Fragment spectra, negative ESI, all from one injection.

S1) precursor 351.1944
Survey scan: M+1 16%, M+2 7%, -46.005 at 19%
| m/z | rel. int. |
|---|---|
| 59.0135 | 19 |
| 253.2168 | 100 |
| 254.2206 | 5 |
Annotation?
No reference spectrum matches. Tentative formulas, best first: C16H32O6P- (score 0.87, explains 79%). Under C16H32O6P-: peaks explained: 253.2168 C16H29O2-, 59.0135 C2H3O2-. Mass differences fit H3PO4 to 253.2168. RT 1.1 min. CE 35.

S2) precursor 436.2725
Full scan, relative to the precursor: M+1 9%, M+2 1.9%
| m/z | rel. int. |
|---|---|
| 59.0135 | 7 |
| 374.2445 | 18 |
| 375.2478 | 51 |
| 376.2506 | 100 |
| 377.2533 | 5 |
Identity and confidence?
Ion formula probably C23H36N3O5-. What was isolated is the M+2 isotope of that ion. RT 1.1 min. CE 35.

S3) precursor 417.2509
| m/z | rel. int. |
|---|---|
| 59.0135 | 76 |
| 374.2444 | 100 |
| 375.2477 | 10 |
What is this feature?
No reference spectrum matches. Tentative formulas, best first: C22H33N4O4- (score 0.78, explains 87%). The first would be C22H34N4O4 as [M-H]-. Mass differences fit HNCO to 374.2444. The spectrum may be mixed. RT 1.1 min. CE 35.

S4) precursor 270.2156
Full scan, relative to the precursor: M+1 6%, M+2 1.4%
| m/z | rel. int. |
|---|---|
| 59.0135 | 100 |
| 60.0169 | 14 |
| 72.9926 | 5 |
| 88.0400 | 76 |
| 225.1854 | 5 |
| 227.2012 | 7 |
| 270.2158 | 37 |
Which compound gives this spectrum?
The ion is C16H29O3-. What was isolated is the M+1 isotope of that ion. RT 1.1 min. CE 35.

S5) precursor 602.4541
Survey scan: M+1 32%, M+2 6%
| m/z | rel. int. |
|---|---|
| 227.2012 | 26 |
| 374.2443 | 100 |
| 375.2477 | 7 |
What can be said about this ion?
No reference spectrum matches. Tentative formulas, best first: C35H60N3O5- (score 0.59, explains 82%). The first would be C35H61N3O5 as [M-H]-. RT 1.1 min. CE 35.

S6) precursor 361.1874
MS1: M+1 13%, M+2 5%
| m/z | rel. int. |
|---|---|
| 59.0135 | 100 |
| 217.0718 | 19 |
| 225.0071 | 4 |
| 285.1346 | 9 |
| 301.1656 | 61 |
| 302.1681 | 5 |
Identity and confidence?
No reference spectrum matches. No confident formula. Mass differences fit C2H4O2 to 301.1656. RT 1.1 min. CE 35.

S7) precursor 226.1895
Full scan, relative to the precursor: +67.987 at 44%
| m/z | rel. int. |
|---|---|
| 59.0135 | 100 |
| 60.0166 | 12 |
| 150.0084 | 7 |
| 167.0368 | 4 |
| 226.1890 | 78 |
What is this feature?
Likely formula C14H26O2 ([M-H]-, ion C14H25O2-). What was isolated is the M+1 isotope of that ion. RT 1.1 min. CE 35.

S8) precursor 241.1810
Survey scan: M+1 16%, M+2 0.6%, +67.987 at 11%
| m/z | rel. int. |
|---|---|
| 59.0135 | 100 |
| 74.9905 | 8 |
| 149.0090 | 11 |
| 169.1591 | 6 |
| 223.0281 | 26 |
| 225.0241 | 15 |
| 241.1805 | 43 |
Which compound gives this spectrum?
Likely formula C14H26O3 ([M-H]-, ion C14H25O3-). RT 1.1 min. CE 35.

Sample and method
Organism or sample type: Vibrio cholerae
Instrument: Thermo Fusion Orbitrap
Sample: material: bacterial cells; method: hilic neg; strain: N16961 background; factor: mutanat; sample source: Bacterial origin
Dataset: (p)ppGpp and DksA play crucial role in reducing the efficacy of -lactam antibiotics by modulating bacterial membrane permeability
